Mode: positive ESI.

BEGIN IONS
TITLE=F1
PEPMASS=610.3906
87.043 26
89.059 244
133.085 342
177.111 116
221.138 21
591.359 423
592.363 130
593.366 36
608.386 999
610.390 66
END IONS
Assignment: Tentatively HO-PEG13-OH, OCCOCCOCCOCCOCCOCCOCCOCCOCCOCCOCCOCCOCCO (C26H54O14, [M+NH4]+). The selected precursor is its M+2 isotope peak. (p = 0.53). tR 188 s.

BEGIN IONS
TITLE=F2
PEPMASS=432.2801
89.060 344 C4H9O2+
107.071 80
133.086 580 C6H13O3+
135.092 94
147.073 91
147.101 96 C7H15O3+
177.107 113
195.120 80
221.134 116
237.100 154
273.017 85
288.935 83
367.192 253
377.182 113
382.177 162
385.207 96
393.087 83
415.252 999 C18H39O10+
416.260 226
430.139 138
430.694 96
432.274 369 C18H42NO10+ (precursor)
END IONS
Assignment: Best ion formula, uncertain: C18H42NO10+. (p = 0.53). tR 172 s.

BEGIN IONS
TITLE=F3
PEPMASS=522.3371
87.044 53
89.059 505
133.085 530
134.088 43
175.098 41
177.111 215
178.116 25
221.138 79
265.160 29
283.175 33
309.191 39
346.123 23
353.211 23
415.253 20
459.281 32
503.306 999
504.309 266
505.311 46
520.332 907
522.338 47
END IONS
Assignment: By mass alone: 89.059 C4H9O2+, 87.044 C4H7O2+. Commonly read as 89.059 (polyethylene glycol unit), though other structures fit. tR 181 s.

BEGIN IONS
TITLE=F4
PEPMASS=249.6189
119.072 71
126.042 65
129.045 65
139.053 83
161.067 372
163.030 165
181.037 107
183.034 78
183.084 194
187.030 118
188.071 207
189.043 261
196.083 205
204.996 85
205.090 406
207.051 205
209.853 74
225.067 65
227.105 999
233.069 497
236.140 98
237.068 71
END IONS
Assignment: Unassigned. tR 175 s.

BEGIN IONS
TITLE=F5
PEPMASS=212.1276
96.074 26
110.093 31
113.848 27
119.055 26
123.064 27
124.074 922 C7H10NO+
124.111 43 C8H14N+
125.076 32
126.091 62 C7H12NO+
128.097 31
138.090 285 C8H12NO+
139.096 30
149.024 411
150.031 46
150.091 45 C9H12NO+
152.103 51
162.006 31
166.125 47
167.035 46
176.107 71 C11H14NO+
208.936 29
212.128 999 C11H18NO3+ (precursor)
END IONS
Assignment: Composition C11H18NO3+; not identified further. This scan alone may not settle the call. (p = 0.98). tR 172 s.

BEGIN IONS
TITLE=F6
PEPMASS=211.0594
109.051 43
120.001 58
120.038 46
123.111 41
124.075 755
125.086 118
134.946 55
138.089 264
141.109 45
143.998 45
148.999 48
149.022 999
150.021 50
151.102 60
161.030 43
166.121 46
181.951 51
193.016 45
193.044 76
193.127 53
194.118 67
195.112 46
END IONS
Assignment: Composition C10H11O5+; not identified further. This scan alone may not settle the call. Much of the strong signal is not assigned to this ion. tR 173 s.

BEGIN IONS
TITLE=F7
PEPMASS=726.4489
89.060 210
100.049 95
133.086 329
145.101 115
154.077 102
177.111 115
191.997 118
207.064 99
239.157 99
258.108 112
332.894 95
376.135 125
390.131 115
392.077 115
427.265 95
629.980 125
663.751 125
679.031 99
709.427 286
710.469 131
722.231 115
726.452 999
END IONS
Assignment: By mass alone: 145.101 C11H13+, 133.086 C6H13O3+, 100.049 C3H6N3O+, 89.060 C4H9O2+. Commonly read as 133.086 (polyethylene glycol unit), 89.060 (polyethylene glycol unit), though other structures fit. tR 190 s.

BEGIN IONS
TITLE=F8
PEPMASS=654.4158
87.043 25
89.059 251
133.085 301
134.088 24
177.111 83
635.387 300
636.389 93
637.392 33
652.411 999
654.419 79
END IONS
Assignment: [M+NH4]+ of C28H58O15, probably HO-PEG14-OH, OCCOCCOCCOCCOCCOCCOCCOCCOCCOCCOCCOCCOCCOCCO. The selected precursor is its M+2 isotope peak. (p = 0.74). tR 192 s.

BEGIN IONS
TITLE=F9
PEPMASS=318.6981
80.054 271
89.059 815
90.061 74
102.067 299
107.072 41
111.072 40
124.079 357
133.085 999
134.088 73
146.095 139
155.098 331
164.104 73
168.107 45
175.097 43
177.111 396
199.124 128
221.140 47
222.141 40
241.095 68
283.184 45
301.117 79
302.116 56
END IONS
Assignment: By mass alone: 89.059 C4H9O2+. Commonly read as 89.059 (polyethylene glycol unit), though other structures fit. tR 192 s.

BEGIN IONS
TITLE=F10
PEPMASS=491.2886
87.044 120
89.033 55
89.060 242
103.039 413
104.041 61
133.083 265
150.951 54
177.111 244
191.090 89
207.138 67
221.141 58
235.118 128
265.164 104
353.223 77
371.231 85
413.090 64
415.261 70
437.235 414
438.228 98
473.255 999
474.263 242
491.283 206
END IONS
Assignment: By mass alone: 103.039 C4H7O3+, 89.060 C4H9O2+, 87.044 C4H7O2+. Commonly read as 89.060 (polyethylene glycol unit), though other structures fit. tR 177 s.

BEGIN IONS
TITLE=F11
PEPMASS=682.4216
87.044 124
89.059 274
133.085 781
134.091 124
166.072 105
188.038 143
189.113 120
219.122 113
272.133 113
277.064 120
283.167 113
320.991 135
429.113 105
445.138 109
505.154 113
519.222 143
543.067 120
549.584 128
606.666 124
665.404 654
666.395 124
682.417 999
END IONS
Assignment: Best ion formula, uncertain: C29H64NO16+. This scan alone may not settle the call. tR 187 s.

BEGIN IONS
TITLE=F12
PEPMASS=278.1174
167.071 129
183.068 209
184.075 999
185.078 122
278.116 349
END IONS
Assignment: Ranked ion formulas (unconfirmed): C18H16NO2+ 0.88. If right, neutral C18H15NO2, [M+H]+. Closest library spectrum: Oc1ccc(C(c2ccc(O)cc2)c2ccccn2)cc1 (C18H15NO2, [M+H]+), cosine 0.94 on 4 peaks; too weak to name it. tR 167 s.

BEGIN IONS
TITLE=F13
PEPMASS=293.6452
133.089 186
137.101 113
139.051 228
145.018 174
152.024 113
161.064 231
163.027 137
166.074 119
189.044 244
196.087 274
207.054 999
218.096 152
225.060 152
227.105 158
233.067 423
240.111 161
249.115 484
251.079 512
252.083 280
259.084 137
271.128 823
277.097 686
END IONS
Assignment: Not annotated. tR 185 s.

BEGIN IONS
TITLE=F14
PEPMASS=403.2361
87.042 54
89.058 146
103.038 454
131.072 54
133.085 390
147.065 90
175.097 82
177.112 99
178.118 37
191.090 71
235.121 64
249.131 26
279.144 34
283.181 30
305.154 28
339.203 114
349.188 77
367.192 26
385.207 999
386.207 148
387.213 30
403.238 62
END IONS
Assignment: Probably not a sample metabolite as such: magnesium adduct ion, MgC14H36N4O6Na+. (p = 0.73). tR 163 s.

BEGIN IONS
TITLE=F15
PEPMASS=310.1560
100.109 21
119.084 22
132.079 24 C9H10N+
149.063 20
158.095 33
159.069 21
172.108 23 C7H14N3O2+
173.059 52 C11H9O2+
183.067 35
184.081 45
185.083 76 C12H11NO+•
186.089 405
187.060 22
187.084 36
188.070 21 C11H10NO2+
200.107 506 C13H14NO+
221.099 22
229.106 46
232.086 36 C15H10N3+
275.065 23
276.077 23
310.154 999 C18H20N3O2+ (precursor)
END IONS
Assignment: Best ion formula, uncertain: C18H20N3O2+. (p = 0.58). tR 164 s.
Ranked candidates for C18H19N3O2 [M+H]+: Cc1nccn1CC1CCc2c(c3cccc(O)c3n2C)C1=O, p=0.30; Cc1nccn1CC1CCc2c(c3ccc(O)cc3n2C)C1=O, p=0.08; Cc1nccn1CC1CCc2c(c3cc(O)ccc3n2C)C1=O, p=0.08; none of these, p=0.54

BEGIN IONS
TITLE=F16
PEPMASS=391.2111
147.080 174 C10H11O+
171.082 223
185.094 300 C13H13O+
237.126 160
249.130 319
251.141 140
253.158 160 C18H21O+
265.162 260
276.152 191
277.158 777 C20H21O+
278.160 163
279.172 187 C20H23O+
289.154 137
295.168 450 C20H23O2+
297.188 140
307.165 223
319.167 265 C22H23O2+
325.182 243
337.181 228
343.189 343 C21H27O4+
355.190 566 C22H27O4+
391.211 999 C22H31O6+ (precursor)
END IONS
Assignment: C22H31O6+; most likely C22H30O6 as [M+H]+. No structure assigned. (p = 0.80). tR 178 s.
Ranked candidates for C22H30O6 [M+H]+: Methyl 20-dihydroprednisolonate, COC(=O)C(O)C1(O)CCC2C3CCC4=CC(=O)C=CC4(C)C3C(O)CC21C, p=0.07; CC1CC2C3CC(O)C4=CC(=O)CCC4(C)C34OC4CC2(C)C1(O)C(=O)CO, p=0.04; CC12C(CO)=CC(=O)C=C1CCC1C2C(O)CC2(C)C1CCC2(O)C(=O)CO, p=0.04; CC12C=CC(=O)C=C1CCC1C2C(O)CC2(C)C1CCC2(OCO)C(=O)CO, p=0.04; none of these, p=0.81

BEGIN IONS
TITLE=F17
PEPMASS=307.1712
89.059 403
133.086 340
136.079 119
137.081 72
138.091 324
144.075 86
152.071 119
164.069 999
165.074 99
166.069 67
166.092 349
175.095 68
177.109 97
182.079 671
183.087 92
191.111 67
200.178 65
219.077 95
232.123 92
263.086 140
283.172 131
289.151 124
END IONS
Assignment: By mass alone: 89.059 C4H9O2+. Commonly read as 89.059 (polyethylene glycol unit), though other structures fit. tR 188 s.

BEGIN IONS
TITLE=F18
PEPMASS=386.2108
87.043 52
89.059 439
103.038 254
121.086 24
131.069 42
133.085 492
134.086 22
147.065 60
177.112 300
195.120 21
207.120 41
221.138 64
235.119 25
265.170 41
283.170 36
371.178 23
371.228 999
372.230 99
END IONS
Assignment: Probably not a sample metabolite as such: magnesium adduct ion, MgC13H34N2O9+. (p = 0.74). tR 163 s.

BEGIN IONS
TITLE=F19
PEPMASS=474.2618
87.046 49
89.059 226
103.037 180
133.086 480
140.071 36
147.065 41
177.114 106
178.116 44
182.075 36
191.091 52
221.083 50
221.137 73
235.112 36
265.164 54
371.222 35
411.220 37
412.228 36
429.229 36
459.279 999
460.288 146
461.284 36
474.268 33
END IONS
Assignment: By mass alone: 133.086 C6H13O3+, 89.059 C4H9O2+. Commonly read as 133.086 (polyethylene glycol unit), 89.059 (polyethylene glycol unit), though other structures fit. tR 178 s.

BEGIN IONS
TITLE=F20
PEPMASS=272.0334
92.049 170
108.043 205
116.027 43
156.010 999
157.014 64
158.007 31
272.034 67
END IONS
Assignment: Ranked ion formulas (unconfirmed): C9H10N3O5S+ 0.89. If right, neutral C9H9N3O5S, [M+H]+. If C9H10N3O5S+: peaks explained: 156.010 C6H6NO2S+, 116.027 C3H6N3S+, 108.043 C6H6NO+, 92.049 C6H6N+. tR 167 s.

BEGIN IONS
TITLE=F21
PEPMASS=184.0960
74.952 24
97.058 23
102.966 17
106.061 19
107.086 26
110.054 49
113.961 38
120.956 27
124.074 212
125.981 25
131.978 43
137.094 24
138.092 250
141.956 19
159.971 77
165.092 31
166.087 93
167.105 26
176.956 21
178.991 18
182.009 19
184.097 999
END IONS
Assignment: Composition C9H14NO3+; not identified further. This scan alone may not settle the call. tR 166 s.

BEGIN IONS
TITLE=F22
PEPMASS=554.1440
84.942 22
136.078 30 C5H14NOS+
138.089 38
150.075 25 C5H12NO4+
166.087 78
238.094 20
266.092 64 C15H12N3O2+
280.107 270 C16H14N3O2+
281.113 172 C13H17N2O5+
296.057 21 C13H14NO5S+
296.137 223 C17H18N3O2+
297.141 56
314.143 27
342.124 23 C18H20N3O2S+
360.102 426
361.102 82 C17H17N2O7+
362.117 32
377.099 33
378.113 270
379.114 43
545.897 22
554.144 999 C23H28N3O11S+ (precursor)
END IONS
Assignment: C23H28N3O11S+; most likely C23H27N3O11S as [M+H]+. No structure assigned. (p = 0.74). tR 187 s.

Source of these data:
Organism or sample type: Homo sapiens
Mass spectrometer: maXis impact HD
Preparation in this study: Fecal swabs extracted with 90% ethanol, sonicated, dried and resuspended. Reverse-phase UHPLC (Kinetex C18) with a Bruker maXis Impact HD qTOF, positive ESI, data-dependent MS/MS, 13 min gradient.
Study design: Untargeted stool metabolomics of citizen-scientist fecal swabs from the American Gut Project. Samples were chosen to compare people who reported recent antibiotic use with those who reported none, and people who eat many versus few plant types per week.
Sample metadata: method: reverse-phase C18 LC-MS, maXis Impact HD qTOF; extract: 90% ethanol-water; material: stool (fecal swab)
Study: American Gut Phase 1 - Metabolomics
MassIVE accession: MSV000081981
